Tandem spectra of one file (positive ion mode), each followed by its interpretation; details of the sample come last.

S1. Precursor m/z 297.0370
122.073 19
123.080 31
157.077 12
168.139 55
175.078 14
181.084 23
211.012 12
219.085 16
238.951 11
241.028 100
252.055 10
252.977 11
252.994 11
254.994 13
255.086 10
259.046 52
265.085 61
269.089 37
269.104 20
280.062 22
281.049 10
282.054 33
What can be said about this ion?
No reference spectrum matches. No formula scored well. Retention 3.2 min.

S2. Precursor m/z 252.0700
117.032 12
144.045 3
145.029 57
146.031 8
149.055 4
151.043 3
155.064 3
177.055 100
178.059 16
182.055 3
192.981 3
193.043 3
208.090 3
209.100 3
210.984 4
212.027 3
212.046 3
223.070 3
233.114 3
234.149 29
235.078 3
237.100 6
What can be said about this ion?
Best ion formula, uncertain: C12H14NO3S+. Retention 3.2 min.
Peak assignments: 145.029 C9H5O2+ | 177.055 C10H9O3+ loss of C2H5NS

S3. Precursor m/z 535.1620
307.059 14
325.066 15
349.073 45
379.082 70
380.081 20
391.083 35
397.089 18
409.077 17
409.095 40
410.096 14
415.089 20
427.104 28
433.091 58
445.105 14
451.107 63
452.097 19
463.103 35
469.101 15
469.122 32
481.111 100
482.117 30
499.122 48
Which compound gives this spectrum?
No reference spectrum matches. Ranked ion formulas (unconfirmed): C28H22F3N4O4+ 0.33. Retention 3.2 min.

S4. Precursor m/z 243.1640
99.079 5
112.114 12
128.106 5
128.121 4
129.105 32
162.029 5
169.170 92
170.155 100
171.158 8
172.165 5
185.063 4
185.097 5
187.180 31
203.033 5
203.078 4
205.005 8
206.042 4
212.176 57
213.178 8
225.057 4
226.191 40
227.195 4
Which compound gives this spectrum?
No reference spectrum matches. No formula scored well. Fragments with one fitting formula: 169.170 C10H21N2+. Retention 3.2 min.

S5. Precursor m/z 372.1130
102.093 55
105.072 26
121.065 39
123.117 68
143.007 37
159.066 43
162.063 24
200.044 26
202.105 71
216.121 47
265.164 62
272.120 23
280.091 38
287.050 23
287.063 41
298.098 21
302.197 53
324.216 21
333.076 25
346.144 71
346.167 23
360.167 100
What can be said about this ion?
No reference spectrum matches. No formula scored well. Fragments with one fitting formula: 123.117 C9H15+, 121.065 C8H9O+. Retention 3.3 min.

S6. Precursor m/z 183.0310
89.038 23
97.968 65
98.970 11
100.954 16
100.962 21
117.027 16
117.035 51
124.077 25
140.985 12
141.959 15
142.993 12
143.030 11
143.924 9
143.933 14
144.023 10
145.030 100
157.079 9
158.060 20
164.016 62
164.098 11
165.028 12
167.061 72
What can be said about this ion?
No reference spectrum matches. No formula scored well. Precursor loses C3H6 to 140.985. Fragments with one fitting formula: 89.038 C7H5+. Retention 3.3 min.

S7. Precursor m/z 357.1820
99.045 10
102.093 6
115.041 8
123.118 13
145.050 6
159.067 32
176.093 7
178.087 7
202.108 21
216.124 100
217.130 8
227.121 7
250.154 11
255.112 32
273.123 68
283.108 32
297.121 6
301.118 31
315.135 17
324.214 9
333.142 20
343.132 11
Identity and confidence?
Best ion formula, uncertain: C20H25N2O4+. Retention 3.3 min.
Peak assignments: 99.045 C5H7O2+ | 123.118 C9H15+ | 145.050 C6H9O4+ | 178.087 C10H12NO2+ | 202.108 C9H16NO4+ | 216.124 C10H18NO4+ | 255.112 C15H15N2O2+ | 273.123 C15H17N2O3+ loss of C5H8O | 283.108 C16H15N2O3+ loss of C4H10O | 301.118 C16H17N2O4+ loss of C4H8 | 315.135 C17H19N2O4+ loss of C3H6

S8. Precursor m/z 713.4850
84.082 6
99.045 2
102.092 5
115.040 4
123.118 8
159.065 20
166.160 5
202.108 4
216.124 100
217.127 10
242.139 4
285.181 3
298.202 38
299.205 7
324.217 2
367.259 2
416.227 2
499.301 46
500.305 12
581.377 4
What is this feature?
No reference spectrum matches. No formula scored well. Fragments with one fitting formula: 123.118 C9H15+, 84.082 C5H10N+. Retention 3.3 min.

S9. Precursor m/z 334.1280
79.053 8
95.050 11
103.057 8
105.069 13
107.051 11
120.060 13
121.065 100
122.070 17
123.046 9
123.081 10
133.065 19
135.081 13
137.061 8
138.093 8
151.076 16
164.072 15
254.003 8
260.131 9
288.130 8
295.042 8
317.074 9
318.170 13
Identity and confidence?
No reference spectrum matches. No formula scored well. Fragments with one fitting formula: 135.081 C9H11O+, 123.081 C8H11O+, 121.065 C8H9O+, 95.050 C6H7O+. Retention 3.3 min.

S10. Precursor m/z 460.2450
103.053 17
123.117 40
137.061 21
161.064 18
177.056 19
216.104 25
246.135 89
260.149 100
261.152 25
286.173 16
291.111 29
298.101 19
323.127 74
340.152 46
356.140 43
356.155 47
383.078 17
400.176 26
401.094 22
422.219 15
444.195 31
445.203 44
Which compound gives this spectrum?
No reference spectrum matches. No formula scored well. Fragments with one fitting formula: 123.117 C9H15+. Retention 3.3 min.

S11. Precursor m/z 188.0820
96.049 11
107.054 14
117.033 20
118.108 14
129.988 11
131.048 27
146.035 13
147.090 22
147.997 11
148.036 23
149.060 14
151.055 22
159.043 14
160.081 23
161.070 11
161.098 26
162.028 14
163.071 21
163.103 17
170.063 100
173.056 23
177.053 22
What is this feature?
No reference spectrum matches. No formula scored well. Precursor loses C3H6 to 146.035. Retention 3.3 min.

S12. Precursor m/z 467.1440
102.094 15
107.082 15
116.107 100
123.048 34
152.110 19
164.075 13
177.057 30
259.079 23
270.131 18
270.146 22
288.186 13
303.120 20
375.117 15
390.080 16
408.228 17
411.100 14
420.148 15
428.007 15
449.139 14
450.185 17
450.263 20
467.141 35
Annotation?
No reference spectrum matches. No formula scored well. Fragments with one fitting formula: 116.107 C6H14NO+, 107.082 C3H11N2O2+. Retention 3.4 min.

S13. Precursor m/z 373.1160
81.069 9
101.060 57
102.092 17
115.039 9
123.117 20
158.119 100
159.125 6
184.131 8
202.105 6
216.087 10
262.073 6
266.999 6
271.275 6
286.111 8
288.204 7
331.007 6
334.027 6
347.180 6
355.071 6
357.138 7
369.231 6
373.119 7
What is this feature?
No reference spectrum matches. No formula scored well. Fragments with one fitting formula: 123.117 C9H15+, 115.039 C5H7O3+, 102.092 C5H12NO+, 101.060 C5H9O2+, 81.069 C6H9+. Retention 3.4 min.

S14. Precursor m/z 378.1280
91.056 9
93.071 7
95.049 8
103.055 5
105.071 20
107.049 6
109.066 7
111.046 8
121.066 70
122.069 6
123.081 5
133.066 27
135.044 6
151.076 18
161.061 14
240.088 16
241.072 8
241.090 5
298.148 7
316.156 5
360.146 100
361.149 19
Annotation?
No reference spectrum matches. No formula scored well. Fragments with one fitting formula: 123.081 C8H11O+, 121.066 C8H9O+, 105.071 C8H9+, 103.055 C8H7+. Retention 3.5 min.

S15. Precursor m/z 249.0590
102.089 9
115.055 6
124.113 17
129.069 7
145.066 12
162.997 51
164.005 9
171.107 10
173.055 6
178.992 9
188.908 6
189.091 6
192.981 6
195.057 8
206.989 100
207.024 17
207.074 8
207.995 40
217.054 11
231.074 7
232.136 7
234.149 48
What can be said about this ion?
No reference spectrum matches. No formula scored well. Fragments with one fitting formula: 115.055 C9H7+. Retention 3.5 min.

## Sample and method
Species: Lecanicillium psalliotae
Mass spectrometer: Xevo TQ MS
Medium: oats
Strain: H35
Study: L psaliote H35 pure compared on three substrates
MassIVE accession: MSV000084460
